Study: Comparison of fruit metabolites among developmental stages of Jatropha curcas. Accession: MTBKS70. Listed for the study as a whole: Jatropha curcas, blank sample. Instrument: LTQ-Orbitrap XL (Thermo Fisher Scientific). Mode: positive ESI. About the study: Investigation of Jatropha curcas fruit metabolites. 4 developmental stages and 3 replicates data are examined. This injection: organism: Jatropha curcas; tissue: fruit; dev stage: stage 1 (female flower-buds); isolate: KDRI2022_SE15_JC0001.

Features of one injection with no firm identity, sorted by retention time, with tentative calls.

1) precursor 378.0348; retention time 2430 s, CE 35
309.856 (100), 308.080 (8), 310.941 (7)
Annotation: Likely inorganic or metal-containing ion. A better scan would help confirm this.

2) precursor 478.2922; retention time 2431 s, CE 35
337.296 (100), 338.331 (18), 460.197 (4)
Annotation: A weak lead: LPE 18:2, C23H44NO7P, [M+H]+. A better scan would help confirm this.

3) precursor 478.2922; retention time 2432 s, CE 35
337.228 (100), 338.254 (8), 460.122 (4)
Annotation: Ion formula probably C23H45NO7P+. A better scan would help confirm this.

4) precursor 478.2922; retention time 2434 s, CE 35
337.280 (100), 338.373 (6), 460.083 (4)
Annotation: Ion formula probably C23H45NO7P+. A better scan would help confirm this.

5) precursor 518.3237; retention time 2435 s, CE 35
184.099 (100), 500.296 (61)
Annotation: Composition C26H49NO7P+; not identified further. A better scan would help confirm this. Much of the strong signal is not assigned to this ion.

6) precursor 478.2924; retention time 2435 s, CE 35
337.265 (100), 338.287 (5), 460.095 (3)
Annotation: Ion formula probably C23H45NO7P+. A better scan would help confirm this.

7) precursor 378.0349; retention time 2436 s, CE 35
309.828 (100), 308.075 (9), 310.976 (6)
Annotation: Likely inorganic or metal-containing ion. A better scan would help confirm this.

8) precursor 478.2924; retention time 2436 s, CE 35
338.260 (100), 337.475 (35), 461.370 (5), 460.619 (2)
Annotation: A weak lead: LPE 18:2, C23H44NO7P, [M+H]+. A better scan would help confirm this.

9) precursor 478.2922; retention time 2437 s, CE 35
337.250 (100, C17H38O4P+), 338.333 (8), 460.084 (4)
Annotation: Ion formula probably C23H45NO7P+. A better scan would help confirm this.

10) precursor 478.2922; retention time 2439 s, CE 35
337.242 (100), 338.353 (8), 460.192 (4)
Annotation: Ion formula probably C23H45NO7P+. A better scan would help confirm this. Much of the strong signal is not assigned to this ion.

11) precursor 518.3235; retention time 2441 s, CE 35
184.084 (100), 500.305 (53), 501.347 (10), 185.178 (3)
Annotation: Composition C26H49NO7P+; not identified further. A better scan would help confirm this. Much of the strong signal is not assigned to this ion.

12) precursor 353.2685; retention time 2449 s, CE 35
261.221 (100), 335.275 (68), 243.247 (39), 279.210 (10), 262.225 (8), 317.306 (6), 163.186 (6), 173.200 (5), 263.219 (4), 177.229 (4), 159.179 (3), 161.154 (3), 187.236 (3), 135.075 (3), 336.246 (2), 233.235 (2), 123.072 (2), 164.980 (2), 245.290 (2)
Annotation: Composition C21H37O4+; not identified further. A better scan would help confirm this.

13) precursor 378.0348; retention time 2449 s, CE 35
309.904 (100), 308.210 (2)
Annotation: Likely inorganic or metal-containing ion. A better scan would help confirm this.

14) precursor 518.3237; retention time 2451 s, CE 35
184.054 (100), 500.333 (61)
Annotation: A weak lead: LPC 18:3, C26H48NO7P, [M+H]+. A better scan would help confirm this.

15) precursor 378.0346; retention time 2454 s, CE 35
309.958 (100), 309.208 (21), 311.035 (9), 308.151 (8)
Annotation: Likely inorganic or metal-containing ion. A better scan would help confirm this.

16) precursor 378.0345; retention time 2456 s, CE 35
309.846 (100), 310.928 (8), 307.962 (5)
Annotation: Likely inorganic or metal-containing ion. A better scan would help confirm this.

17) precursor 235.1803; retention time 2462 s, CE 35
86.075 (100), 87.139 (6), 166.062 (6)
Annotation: Ion formula probably C14H23N2O+. Much of the strong signal is not assigned to this ion.

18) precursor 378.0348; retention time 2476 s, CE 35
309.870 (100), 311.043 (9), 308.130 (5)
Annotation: Likely inorganic or metal-containing ion. A better scan would help confirm this.

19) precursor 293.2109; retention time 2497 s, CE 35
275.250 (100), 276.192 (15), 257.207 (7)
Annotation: Ion formula probably C18H29O3+. A better scan would help confirm this. Much of the strong signal is not assigned to this ion.

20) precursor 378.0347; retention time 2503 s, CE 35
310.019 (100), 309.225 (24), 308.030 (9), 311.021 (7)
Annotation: Likely inorganic or metal-containing ion. A better scan would help confirm this.

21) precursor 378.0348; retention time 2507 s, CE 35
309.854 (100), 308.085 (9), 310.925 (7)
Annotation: Likely inorganic or metal-containing ion. A better scan would help confirm this.

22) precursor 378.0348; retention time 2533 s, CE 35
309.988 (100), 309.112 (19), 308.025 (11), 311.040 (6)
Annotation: Likely inorganic or metal-containing ion. A better scan would help confirm this.
